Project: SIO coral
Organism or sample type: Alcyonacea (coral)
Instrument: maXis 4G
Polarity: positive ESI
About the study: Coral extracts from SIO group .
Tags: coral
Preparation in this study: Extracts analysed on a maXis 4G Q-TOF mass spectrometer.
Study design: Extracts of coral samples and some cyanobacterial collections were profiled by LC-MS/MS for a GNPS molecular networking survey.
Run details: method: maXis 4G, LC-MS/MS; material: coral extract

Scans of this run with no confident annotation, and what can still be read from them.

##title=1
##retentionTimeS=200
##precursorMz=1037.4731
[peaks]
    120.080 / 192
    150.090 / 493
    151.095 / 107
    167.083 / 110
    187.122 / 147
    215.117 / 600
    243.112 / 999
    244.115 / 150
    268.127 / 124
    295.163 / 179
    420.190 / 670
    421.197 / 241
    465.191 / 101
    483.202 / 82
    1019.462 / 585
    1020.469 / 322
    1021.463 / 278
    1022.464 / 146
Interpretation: Neutral losses: H2O to 1019.462. Low-mass fragments fit 120.080 C8H10N+. Often a marker: 120.080 (phenylalanine immonium); isomers are possible.

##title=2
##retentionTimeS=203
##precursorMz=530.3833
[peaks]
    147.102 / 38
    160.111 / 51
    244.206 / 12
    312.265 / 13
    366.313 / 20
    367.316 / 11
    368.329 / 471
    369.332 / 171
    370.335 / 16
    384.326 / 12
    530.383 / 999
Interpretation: Ion formula probably C32H52NO5+.
Annotated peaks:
  530.383 C32H52NO5+ (precursor)
  368.329 C26H42N+ loss of C6H10O5
  366.313 C26H40N+ loss of C6H12O5
  160.111 C11H14N+
  147.102 C7H15O3+

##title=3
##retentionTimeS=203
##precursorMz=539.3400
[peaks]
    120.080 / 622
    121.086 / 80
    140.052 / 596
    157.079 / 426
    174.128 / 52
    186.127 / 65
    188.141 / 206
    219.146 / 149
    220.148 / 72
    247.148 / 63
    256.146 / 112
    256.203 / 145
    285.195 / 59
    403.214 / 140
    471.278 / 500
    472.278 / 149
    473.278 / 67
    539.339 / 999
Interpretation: [M+H]+ of C31H46N4O2S; a weak lead is CC(C)=CCN(CC=C(C)C)C(Cc1ccccc1)C(=O)NC(C(=O)NC(c1nccs1)C(C)C)C(C)C or something close to it. Likely class: Carboxylic acids and derivatives.
Possible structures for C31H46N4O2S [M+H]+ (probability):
  CC(C)=CCN(CC=C(C)C)C(Cc1ccccc1)C(=O)NC(C(=O)NC(c1nccs1)C(C)C)C(C)C: 0.52
  other: 0.48
Annotated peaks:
  539.339 C31H47N4O2S+ (precursor)
  472.278 C30H38N3S+ loss of CH9NO2
  471.278 C26H39N4O2S+ loss of C5H8
  403.214 C21H31N4O2S+ loss of C10H16
  285.195 C18H25N2O+
  256.146 C12H22N3OS+
  186.127 C13H16N+
  174.128 C12H16N+
  157.079 C7H13N2S+
  140.052 C7H10NS+
  120.080 C8H10N+

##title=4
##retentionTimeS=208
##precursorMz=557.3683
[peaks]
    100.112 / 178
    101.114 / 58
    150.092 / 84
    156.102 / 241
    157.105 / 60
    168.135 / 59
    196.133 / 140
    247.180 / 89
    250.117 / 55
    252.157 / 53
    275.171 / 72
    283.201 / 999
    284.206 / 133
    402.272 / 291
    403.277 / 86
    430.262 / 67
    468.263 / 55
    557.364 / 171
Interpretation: Ion formula probably C31H49N4O5+.
Annotated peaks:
  557.364 C31H49N4O5+ (precursor)
  402.272 C23H36N3O3+ loss of C8H13NO2
  283.201 C15H27N2O3+
  275.171 C11H23N4O4+
  250.117 C12H16N3O3+
  247.180 C15H23N2O+
  196.133 C11H18NO2+
  156.102 C8H14NO2+
  100.112 C6H14N+

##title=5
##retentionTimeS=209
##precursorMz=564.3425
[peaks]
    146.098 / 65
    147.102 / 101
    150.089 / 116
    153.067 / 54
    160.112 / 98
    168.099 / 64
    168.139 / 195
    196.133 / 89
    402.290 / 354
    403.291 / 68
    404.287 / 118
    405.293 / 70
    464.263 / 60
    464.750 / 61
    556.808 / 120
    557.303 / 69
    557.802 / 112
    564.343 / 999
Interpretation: Neutral losses: C6H10O5 to 402.290. Low-mass fragments fit 160.112 C11H14N+.

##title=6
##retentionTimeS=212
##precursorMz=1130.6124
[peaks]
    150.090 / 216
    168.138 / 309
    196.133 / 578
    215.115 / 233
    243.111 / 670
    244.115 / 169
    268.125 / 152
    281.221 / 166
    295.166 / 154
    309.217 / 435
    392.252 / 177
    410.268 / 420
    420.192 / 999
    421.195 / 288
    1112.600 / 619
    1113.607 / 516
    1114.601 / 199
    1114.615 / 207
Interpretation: Neutral losses: H2O to 1112.600. Low-mass fragments fit 168.138 C10H18NO+.

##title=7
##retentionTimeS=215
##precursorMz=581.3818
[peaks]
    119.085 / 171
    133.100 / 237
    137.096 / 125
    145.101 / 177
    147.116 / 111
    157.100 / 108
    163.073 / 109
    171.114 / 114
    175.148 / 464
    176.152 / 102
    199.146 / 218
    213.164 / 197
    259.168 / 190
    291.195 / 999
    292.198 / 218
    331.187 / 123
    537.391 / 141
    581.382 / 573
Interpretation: Ion formula probably C36H53O6+.
Annotated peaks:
  581.382 C36H53O6+ (precursor)
  537.391 C35H53O4+ loss of CO2
  291.195 C18H27O3+
  259.168 C17H23O2+
  199.146 C15H19+
  175.148 C13H19+
  157.100 C12H13+
  147.116 C11H15+
  145.101 C11H13+
  137.096 C9H13O+
  133.100 C10H13+
  119.085 C9H11+

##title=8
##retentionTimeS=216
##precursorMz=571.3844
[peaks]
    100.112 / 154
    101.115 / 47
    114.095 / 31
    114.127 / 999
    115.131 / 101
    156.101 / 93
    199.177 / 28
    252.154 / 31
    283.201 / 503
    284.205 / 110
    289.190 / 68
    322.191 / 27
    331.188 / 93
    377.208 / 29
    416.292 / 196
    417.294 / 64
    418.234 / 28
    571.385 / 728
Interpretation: Low-mass fragments fit 114.127 C7H16N+, 100.112 C6H14N+.
